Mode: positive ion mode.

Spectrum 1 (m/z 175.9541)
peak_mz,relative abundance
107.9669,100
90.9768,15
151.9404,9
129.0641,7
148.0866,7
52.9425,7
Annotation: Reads as salt cluster ion (CHNO5Na3+). Observed at 9.3 min.

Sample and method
Run details: a blank or control run
